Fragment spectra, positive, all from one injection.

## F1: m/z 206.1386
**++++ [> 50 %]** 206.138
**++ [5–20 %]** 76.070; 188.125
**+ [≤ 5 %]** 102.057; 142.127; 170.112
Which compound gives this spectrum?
The ion is C9H20NO4+. RT 1.0 min.

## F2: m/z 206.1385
**++++ [> 50 %]** 206.138 [C9H20NO4+ precursor]
**++ [5–20 %]** 170.118 [C9H16NO2+ (2 H2O lost)]; 188.127 [C9H18NO3+ (H2O lost)]
**+ [≤ 5 %]** 102.056 [C4H8NO2+]; 102.065; 197.010
What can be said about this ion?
C9H20NO4+; most likely C9H19NO4 as [M+H]+. No structure assigned. (p = 0.82). RT 3.3 min.
Structure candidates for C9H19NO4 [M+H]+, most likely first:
- Dexpanthenol, CC(C)(CO)C(O)C(=O)NCCCO (32%)
- none of these (68%)

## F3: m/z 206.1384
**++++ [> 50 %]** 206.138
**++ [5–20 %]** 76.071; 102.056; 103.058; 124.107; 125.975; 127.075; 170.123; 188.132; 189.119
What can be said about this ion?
[M+H]+ of C9H19NO4; best candidate, uncertain: Dexpanthenol, CC(C)(CO)C(O)C(=O)NCCCO. RT 4.2 min.

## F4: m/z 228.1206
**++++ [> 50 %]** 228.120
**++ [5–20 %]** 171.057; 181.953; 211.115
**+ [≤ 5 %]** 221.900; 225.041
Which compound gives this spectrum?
The ion is C9H19NNaO4+. Another ion of the same compound would help confirm this. RT 4.3 min.

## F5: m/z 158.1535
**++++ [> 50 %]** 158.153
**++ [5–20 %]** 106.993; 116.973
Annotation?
The ion is C9H20NO+. This scan alone may not settle the call. RT 4.4 min.

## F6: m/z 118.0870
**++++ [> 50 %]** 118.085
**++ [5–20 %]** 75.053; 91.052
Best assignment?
Tentative composition C5H12NO2+. This scan alone may not settle the call. RT 2.0 min.

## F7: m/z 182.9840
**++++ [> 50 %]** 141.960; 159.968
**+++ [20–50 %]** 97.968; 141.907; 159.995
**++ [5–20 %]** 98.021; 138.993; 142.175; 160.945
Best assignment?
Reads as inorganic or metal-containing ion. This scan alone may not settle the call. (p = 0.71). RT 2.0 min.

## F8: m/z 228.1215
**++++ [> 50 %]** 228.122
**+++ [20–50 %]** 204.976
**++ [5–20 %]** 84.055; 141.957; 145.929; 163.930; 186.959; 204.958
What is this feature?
Tentative composition C11H18NO4+. This scan alone may not settle the call. RT 2.0 min.

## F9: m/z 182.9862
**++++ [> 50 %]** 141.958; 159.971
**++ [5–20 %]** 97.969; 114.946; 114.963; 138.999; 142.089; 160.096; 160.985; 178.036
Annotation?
Likely iron adduct ion: FeC5H7N2O2+. (p = 0.70). RT 3.0 min.

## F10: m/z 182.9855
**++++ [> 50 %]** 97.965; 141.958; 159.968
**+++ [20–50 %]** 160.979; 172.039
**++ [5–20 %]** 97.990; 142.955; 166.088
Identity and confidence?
Likely iron adduct ion: FeC5H7N2O2+. (p = 0.70). RT 2.5 min.

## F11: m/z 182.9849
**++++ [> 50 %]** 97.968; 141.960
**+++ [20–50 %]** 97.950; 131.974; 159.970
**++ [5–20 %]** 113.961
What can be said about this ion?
Likely iron adduct ion: FeC5H7N2O2+. (p = 0.70). RT 1.4 min.

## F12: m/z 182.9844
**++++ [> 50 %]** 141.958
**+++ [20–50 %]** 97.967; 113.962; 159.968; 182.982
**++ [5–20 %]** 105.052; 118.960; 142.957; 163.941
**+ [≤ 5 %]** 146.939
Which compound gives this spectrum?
Reads as inorganic or metal-containing ion. (p = 0.80). RT 0.8 min.

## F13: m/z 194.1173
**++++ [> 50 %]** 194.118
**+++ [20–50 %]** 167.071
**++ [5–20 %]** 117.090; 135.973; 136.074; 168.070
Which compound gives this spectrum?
Tentative composition C11H16NO2+. RT 5.3 min.

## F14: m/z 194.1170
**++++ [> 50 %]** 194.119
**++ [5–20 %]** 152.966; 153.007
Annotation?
Tentative composition C11H16NO2+. This scan alone may not settle the call. RT 1.7 min.

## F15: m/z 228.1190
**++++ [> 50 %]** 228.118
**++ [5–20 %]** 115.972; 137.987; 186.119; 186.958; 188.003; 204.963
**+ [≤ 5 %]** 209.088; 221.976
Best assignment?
Tentative composition C9H19NNaO4+. Another ion of the same compound would help confirm this. RT 0.9 min.

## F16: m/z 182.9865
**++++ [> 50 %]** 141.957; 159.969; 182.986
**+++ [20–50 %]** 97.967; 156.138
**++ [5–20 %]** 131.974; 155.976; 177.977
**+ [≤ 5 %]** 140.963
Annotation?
Reads as inorganic or metal-containing ion. (p = 0.80). RT 4.1 min.

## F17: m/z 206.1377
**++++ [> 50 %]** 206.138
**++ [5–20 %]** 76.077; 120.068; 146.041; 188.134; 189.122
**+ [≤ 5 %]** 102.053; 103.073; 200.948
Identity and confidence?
The ion is C9H20NO4+. This scan alone may not settle the call. RT 3.7 min.

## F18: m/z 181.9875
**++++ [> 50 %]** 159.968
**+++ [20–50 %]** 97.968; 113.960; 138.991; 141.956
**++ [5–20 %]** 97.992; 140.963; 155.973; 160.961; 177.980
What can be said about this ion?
Reads as inorganic or metal-containing ion. This scan alone may not settle the call. (p = 0.67). RT 0.8 min.

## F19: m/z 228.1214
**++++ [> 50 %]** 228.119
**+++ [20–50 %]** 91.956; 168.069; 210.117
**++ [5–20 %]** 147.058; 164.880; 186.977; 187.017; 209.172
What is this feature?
The ion is C9H19NNaO4+. Another ion of the same compound would help confirm this. Some main peaks are unassigned, so the spectrum may be mixed. RT 1.4 min.

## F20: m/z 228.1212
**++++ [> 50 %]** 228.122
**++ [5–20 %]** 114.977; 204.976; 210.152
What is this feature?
Tentative composition C11H18NO4+. This scan alone may not settle the call. RT 3.2 min.

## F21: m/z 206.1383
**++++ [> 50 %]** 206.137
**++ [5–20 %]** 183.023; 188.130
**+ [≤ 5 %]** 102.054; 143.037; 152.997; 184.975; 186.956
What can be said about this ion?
Tentative composition C9H20NO4+. RT 5.2 min.

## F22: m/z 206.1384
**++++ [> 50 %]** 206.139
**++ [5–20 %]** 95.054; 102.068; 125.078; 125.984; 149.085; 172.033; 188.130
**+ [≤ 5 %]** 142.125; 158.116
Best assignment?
The ion is C9H20NO4+. This scan alone may not settle the call. RT 2.7 min.

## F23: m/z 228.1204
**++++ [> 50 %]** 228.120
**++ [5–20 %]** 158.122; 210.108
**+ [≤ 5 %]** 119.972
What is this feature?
The ion is C9H19NNaO4+. Another ion of the same compound would help confirm this. RT 5.4 min.

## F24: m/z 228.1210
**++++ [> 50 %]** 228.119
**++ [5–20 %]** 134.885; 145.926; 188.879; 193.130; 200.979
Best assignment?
The ion is C9H19NNaO4+. Another ion of the same compound would help confirm this. RT 3.8 min.

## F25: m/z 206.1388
**++++ [> 50 %]** 206.137 [C9H20NO4+ precursor]
**++ [5–20 %]** 102.056 [C4H8NO2+]; 188.130 [C9H18NO3+ (H2O lost)]
**+ [≤ 5 %]** 76.075 [C3H10NO+]; 103.072; 143.035; 163.937; 170.117 [C9H16NO2+ (2 H2O lost)]; 174.113 [C8H16NO3+ (CH4O lost)]; 187.116
Which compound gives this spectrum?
[M+H]+ of C9H19NO4; best candidate, uncertain: Dexpanthenol, CC(C)(CO)C(O)C(=O)NCCCO. (p = 0.56). RT 2.3 min.
Structure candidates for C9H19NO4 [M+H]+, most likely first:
- Dexpanthenol, CC(C)(CO)C(O)C(=O)NCCCO (56%)
- none of these (44%)

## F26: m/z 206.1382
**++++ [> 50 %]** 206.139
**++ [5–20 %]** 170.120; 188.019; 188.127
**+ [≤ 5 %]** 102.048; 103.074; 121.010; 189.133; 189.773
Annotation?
The ion is C9H20NO4+. This scan alone may not settle the call. RT 4.6 min.

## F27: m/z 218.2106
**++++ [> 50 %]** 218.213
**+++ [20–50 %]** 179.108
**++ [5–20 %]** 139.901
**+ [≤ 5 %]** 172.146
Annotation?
Tentative composition C12H28NO2+. This scan alone may not settle the call. RT 3.2 min.

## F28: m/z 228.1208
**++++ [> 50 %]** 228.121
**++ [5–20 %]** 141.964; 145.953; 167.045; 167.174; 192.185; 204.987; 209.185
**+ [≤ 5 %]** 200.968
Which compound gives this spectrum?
Tentative composition C11H18NO4+. This scan alone may not settle the call. RT 2.7 min.

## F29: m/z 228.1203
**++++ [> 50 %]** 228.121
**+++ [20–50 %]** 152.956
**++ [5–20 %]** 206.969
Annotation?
Tentative composition C11H18NO4+. This scan alone may not settle the call. RT 1.9 min.

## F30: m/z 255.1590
**++++ [> 50 %]** 195.137 [C12H19O2+ (C2H4O2 lost)]; 255.156 [C14H23O4+ precursor]
**+++ [20–50 %]** 109.098
**++ [5–20 %]** 95.081; 137.096 [C9H13O+]; 139.081; 175.149 [C13H19+ (CH4O4 lost)]; 196.150; 199.095 [C10H15O4+ (C4H8 lost)]; 231.939
Best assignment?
C14H23O4+; most likely C14H22O4 as [M+H]+. No structure assigned. This scan alone may not settle the call. (p = 0.73). RT 4.5 min.

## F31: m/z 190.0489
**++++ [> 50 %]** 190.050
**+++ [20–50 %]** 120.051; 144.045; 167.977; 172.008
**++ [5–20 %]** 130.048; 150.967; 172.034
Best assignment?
Tentative composition C10H8NO3+. RT 2.8 min.

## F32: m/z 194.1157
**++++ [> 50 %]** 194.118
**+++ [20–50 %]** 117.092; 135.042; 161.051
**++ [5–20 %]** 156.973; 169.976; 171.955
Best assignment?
Tentative composition C11H16NO2+. This scan alone may not settle the call. RT 1.6 min.

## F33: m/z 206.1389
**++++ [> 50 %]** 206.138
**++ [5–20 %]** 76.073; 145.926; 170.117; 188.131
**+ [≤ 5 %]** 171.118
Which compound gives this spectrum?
The ion is C9H20NO4+. RT 1.5 min.

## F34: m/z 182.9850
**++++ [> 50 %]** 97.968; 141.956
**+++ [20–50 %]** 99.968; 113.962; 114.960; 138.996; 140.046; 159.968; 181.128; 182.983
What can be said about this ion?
Reads as inorganic or metal-containing ion. This scan alone may not settle the call. (p = 0.77). RT 3.7 min.

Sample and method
Acquired on: maXis
Sample: run type: blank
Project: skin swabs
MassIVE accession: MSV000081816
